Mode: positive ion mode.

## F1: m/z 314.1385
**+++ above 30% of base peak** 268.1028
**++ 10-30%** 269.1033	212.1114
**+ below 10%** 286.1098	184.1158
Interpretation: The ion is C18H20NO4+. Another ion of the same compound would help confirm this. Much of the strong signal is not assigned to this ion. Observed at 4.6 min.

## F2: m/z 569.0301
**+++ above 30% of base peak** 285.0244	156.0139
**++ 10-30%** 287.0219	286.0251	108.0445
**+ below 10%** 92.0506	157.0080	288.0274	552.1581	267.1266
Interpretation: The ion is C20H19Cl2N8O4S2+. Observed at 2.5 min.

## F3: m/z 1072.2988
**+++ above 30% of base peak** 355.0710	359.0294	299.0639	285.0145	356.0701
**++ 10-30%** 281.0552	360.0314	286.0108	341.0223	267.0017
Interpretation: Reads as siloxane background ion. Estimated probability 0.95. Observed at 8.5 min.

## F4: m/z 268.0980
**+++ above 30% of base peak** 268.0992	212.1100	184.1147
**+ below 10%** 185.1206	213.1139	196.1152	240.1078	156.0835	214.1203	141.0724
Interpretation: The ion is C16H14NO3+. A better scan would help confirm this. Observed at 4.1 min.

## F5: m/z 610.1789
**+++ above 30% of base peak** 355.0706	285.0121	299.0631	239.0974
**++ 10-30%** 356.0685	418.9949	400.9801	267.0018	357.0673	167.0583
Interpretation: Reads as siloxane background ion. A better scan would help confirm this. Estimated probability 0.91. Observed at 9.5 min.

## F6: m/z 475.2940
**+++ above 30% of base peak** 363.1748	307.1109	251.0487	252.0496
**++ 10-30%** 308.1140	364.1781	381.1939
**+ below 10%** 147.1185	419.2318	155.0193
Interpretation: Tentatively bis(2,4-ditert-butylphenyl) hydrogen phosphate, CC(C)(C)c1ccc(OP(=O)(O)Oc2ccc(C(C)(C)C)cc2C(C)(C)C)c(C(C)(C)C)c1 (C28H43O4P, [M+H]+). Estimated probability 0.56. Observed at 7.2 min.
Chance of each structure for C28H43O4P [M+H]+: 56% bis(2,4-ditert-butylphenyl) hydrogen phosphate, CC(C)(C)c1ccc(OP(=O)(O)Oc2ccc(C(C)(C)C)cc2C(C)(C)C)c(C(C)(C)C)c1; 44% not listed
Annotated peaks: 419.2318 = C24H36O4P+ (C4H8 lost); 363.1748 = C20H28O4P+; 307.1109 = C16H20O4P+; 147.1185 = C11H15+

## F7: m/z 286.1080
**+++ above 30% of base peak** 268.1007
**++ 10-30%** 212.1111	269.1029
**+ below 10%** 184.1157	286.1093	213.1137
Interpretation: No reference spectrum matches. Formula candidates: C11H21NNaO4S+ 0.14. Observed at 4.1 min.

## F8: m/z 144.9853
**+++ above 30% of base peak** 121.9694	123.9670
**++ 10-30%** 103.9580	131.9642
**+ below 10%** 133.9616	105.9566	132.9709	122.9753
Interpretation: Reads as inorganic or metal-containing ion. A better scan would help confirm this. Estimated probability 0.67. Observed at 9.6 min.

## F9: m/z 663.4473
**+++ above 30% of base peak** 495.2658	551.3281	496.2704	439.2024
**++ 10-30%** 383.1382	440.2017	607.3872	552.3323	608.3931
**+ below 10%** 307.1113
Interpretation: Likely Tris(2,4-di-tert-butylphenyl)phosphate, CC(C)(C)c1ccc(OP(=O)(Oc2ccc(C(C)(C)C)cc2C(C)(C)C)Oc2ccc(C(C)(C)C)cc2C(C)(C)C)c(C(C)(C)C)c1 (C42H63O4P, [M+H]+). Estimated probability 0.84. Observed at 8.3 min.
Chance of each structure for C42H63O4P [M+H]+: 84% Tris(2,4-di-tert-butylphenyl)phosphate, CC(C)(C)c1ccc(OP(=O)(Oc2ccc(C(C)(C)C)cc2C(C)(C)C)Oc2ccc(C(C)(C)C)cc2C(C)(C)C)c(C(C)(C)C)c1; 16% not listed
Annotated peaks: 607.3872 = C38H56O4P+ (C4H8 lost); 551.3281 = C34H48O4P+; 495.2658 = C30H40O4P+; 439.2024 = C26H32O4P+; 383.1382 = C22H24O4P+

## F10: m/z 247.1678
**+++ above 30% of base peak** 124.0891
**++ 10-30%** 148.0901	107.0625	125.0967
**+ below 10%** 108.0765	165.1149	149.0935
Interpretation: The ion at 124.0891 would be the monomer if this is a proton-bound dimer. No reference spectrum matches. Formula candidates: C16H23O2+ 0.18. Observed at 9.6 min.

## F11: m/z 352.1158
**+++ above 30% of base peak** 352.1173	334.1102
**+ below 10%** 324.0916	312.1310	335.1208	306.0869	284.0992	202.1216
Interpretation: The ion is C18H19NNaO5+. Another ion of the same compound would help confirm this. Observed at 3.5 min.

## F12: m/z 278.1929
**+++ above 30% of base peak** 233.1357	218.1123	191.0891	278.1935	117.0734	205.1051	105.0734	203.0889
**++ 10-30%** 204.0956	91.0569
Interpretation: Ion formula probably C20H24N+. A better scan would help confirm this. Much of the strong signal is not assigned to this ion. Observed at 3.6 min.

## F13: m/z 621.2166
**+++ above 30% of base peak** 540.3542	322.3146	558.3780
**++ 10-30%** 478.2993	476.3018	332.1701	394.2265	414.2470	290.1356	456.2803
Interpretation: Ion formula probably C34H34N2NaO8+. Another ion of the same compound would help confirm this. Much of the strong signal is not assigned to this ion. Observed at 4.2 min.

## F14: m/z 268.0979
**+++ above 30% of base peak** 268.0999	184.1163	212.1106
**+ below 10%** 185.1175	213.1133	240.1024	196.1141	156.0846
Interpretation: Ion formula probably C16H14NO3+. Possibly formed in the source. Observed at 4.6 min.

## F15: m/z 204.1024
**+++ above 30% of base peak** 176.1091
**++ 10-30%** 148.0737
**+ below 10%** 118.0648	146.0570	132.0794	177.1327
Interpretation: Likely formula C12H13NO2 ([M+H]+, ion C12H14NO2+). Estimated probability 0.72. Observed at 1.4 min.
Annotated peaks: 176.1091 = C11H14NO+ (CO lost); 132.0794 = C9H10N+ (C3H4O2 lost); 118.0648 = C8H8N+ (C4H6O2 lost)

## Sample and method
Species: Mus musculus
MS platform: micrOTOF-Q II
Preparation in this study: Heart tissue extracted into aqueous and organic phases; analysed by LC-MS on a micrOTOF-Q II.
Strain: C3H/HeJ
Run type: standard
Title: Determinants of Chagas disease progression
Repository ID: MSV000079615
